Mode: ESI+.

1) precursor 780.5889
  392.2584;999 <C26H34NO2+>
  389.2608;391
  762.5870;131
  420.2810;85
  639.5488;36
Interpretation: Ion formula probably C45H83NO7P+. Observed at 22.9 min.

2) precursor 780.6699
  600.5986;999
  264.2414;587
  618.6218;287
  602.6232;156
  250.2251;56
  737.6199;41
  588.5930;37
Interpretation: Ion formula probably C47H90NO7+. Some main peaks are unassigned, so the spectrum may be mixed. Observed at 24.0 min.

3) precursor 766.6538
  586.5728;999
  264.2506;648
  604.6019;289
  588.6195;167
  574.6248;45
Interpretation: Ion formula probably C46H88NO7+. Observed at 23.5 min.

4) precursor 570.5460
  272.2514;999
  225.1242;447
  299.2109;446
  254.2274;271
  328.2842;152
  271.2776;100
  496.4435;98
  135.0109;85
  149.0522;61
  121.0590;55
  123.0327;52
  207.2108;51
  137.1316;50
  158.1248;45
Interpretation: Ion formula probably C35H72NO4+. This scan alone may not settle the call. Observed at 22.7 min.

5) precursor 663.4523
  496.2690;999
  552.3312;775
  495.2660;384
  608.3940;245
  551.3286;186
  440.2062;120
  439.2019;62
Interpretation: Likely Tris(2,4-di-tert-butylphenyl)phosphate, CC(C)(C)c1ccc(OP(=O)(Oc2ccc(C(C)(C)C)cc2C(C)(C)C)Oc2ccc(C(C)(C)C)cc2C(C)(C)C)c(C(C)(C)C)c1 (C42H63O4P, [M+H]+). Observed at 21.3 min.

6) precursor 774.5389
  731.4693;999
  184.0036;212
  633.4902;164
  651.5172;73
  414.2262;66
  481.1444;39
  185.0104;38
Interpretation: Ion formula probably C43H78NNaO7P+. This scan alone may not settle the call. Some main peaks are unassigned, so the spectrum may be mixed. Observed at 22.0 min.

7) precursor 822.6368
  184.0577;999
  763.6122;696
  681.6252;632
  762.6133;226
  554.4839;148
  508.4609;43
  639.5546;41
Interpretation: Ion formula probably C48H89NO7P+. This scan alone may not settle the call. Observed at 22.6 min.

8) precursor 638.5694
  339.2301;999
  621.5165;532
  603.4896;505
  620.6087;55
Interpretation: Ion formula C39H76NO5+; adduct and structure open. This scan alone may not settle the call. Some main peaks are unassigned, so the spectrum may be mixed. Observed at 23.4 min.

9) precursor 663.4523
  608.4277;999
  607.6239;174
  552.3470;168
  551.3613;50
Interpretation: Ion formula C42H64O4P+; adduct and structure open. This scan alone may not settle the call. Observed at 21.3 min.

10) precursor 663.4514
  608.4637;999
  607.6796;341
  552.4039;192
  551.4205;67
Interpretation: Ion formula C42H64O4P+; adduct and structure open. This scan alone may not settle the call. Some main peaks are unassigned, so the spectrum may be mixed. Observed at 21.2 min.

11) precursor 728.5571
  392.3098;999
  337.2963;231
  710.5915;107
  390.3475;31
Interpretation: Ion formula probably C41H79NO7P+. This scan alone may not settle the call. Observed at 22.1 min.

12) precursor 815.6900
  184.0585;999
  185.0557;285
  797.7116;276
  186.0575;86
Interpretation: Ion formula probably C47H94N2O6P+. The selected precursor is its M+2 isotope peak. Observed at 23.2 min.

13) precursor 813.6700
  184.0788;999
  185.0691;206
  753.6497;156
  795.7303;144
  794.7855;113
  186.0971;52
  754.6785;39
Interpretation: Ion formula probably C47H92N2O6P+. The selected precursor is its M+2 isotope peak. Observed at 22.2 min.

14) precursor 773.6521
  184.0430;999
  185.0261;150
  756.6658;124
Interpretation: Likely the lipid PE-Cer 42:1;O2 (C44H89N2O6P, [M+H]+). This scan alone may not settle the call. Observed at 22.9 min.

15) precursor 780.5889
  420.2863;999 <C21H43NO5P+>
  361.2495;225 <C19H38O4P+>
  762.5667;119
Interpretation: Ion formula C45H83NO7P+; adduct and structure open. Class: Glycerophospholipids. This scan alone may not settle the call. Observed at 23.1 min.

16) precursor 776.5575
  392.2506;999
  385.2045;354 <C26H27NO2+•>
  758.5388;126
  635.5258;37
  733.4943;34
  652.5336;31
Interpretation: Ion formula C45H79NO7P+; adduct and structure open. This scan alone may not settle the call. Observed at 21.7 min.

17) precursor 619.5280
  619.5295;999 <C39H71O5+ precursor>
  527.4822;608 <C36H63O2+ (C3H8O3 lost)>
  545.4927;599 <C36H65O3+ (C3H6O2 lost)>
  601.5190;442 <C39H69O4+ (H2O lost)>
  95.0853;221 <C7H11+>
  109.1010;166 <C8H13+>
  97.1010;140 <C7H13+>
  135.1168;139 <C10H15+>
  121.1012;136 <C9H13+>
  123.1167;120 <C9H15+>
  149.1327;101 <C11H17+>
  111.1168;90 <C8H15+>
  263.2370;86 <C18H31O+>
  133.1013;85 <C10H13+>
Interpretation: C39H71O5+; most likely C39H70O5 as [M+H]+. No structure assigned. Observed at 22.5 min.

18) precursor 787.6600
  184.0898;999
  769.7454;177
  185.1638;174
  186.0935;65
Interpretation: Ion formula probably C45H90N2O6P+. The selected precursor is its M+2 isotope peak. Observed at 22.3 min.

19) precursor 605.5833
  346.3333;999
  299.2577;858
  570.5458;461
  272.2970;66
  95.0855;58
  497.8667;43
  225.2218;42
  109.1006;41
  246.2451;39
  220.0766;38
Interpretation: Neutral losses: H2O + NH3 to 570.5458. By mass alone: 95.0855 C7H11+. Observed at 22.7 min.

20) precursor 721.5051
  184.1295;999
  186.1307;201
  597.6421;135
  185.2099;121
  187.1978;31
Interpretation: Ion formula probably C38H73O12+. This scan alone may not settle the call. Some main peaks are unassigned, so the spectrum may be mixed. Observed at 21.3 min.

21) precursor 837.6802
  654.6155;999
  778.6074;464 <C44H86NNaO6P+ (C3H9N lost)>
  146.9817;101 <C2H5NaO4P+>
  837.6803;40 <C47H95N2NaO6P+ precursor>
Interpretation: Likely the lipid SM 42:1;O2 (C47H95N2O6P, [M+Na]+). Observed at 24.1 min.

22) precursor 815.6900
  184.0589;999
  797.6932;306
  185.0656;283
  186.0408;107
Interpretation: Ion formula probably C47H94N2O6P+. The selected precursor is its M+2 isotope peak. Observed at 23.4 min.

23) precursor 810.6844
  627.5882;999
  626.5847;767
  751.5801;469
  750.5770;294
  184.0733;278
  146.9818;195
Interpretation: Ion formula probably C48H92NO8+. Observed at 23.5 min.

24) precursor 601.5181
  601.5186;999 <C39H69O4+ precursor>
  95.0853;294 <C7H11+>
  109.1010;205 <C8H13+>
  545.4927;193 <C36H65O3+ (C3H4O lost)>
  121.1011;162 <C9H13+>
  263.2368;154 <C18H31O+>
  135.1168;137 <C10H15+>
  527.4825;123 <C36H63O2+ (C3H6O2 lost)>
  123.1167;121 <C9H15+>
  97.1009;90 <C7H13+>
  149.1326;81 <C11H17+>
  265.2528;76 <C18H33O+>
  137.1324;74 <C10H17+>
  107.0854;65 <C8H11+>
Interpretation: Ion formula probably C39H69O4+. Observed at 22.5 min.

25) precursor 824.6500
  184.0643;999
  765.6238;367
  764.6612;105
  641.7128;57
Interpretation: C48H91NO7P+; most likely C48H92NO8P as [M+H-H2O]+. No structure assigned. This scan alone may not settle the call. Observed at 22.7 min.

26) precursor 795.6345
  612.5682;999
  736.5616;433 <C41H80NNaO6P+ (C3H9N lost)>
  146.9818;129 <C2H5NaO4P+>
  184.0732;70
  262.2528;37
  795.6363;34 <C44H89N2NaO6P+ precursor>
Interpretation: C44H89N2NaO6P+; most likely C44H89N2O6P as [M+Na]+. No structure assigned. Observed at 22.9 min.

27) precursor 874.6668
  184.0508;999 <C12H8O2+•>
  874.6620;158 <C52H93NO7P+ precursor>
  815.5886;137
  814.6403;71
  564.4976;46 <C35H66NO4+>
Interpretation: Ion formula probably C52H93NO7P+. This scan alone may not settle the call. Observed at 22.8 min.

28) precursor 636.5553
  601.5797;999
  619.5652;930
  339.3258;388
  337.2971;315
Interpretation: Reads as inorganic or metal-containing ion. Observed at 22.6 min.

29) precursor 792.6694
  264.2686;999 <C18H34N+>
  252.2687;117 <C17H34N+>
  282.2790;110 <C18H36NO+>
  614.6239;50 <C42H80NO+>
Interpretation: Likely the lipid HexCer 42:2;O2 (C48H91NO8, [M+H-H2O]+). Observed at 23.5 min.

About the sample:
Organism: Homo sapiens
MS platform: LTQ Velos ETD
Clinical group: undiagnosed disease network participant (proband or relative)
Material: blood plasma
Method: LC-MS/MS lipidomics positive mode
Dataset: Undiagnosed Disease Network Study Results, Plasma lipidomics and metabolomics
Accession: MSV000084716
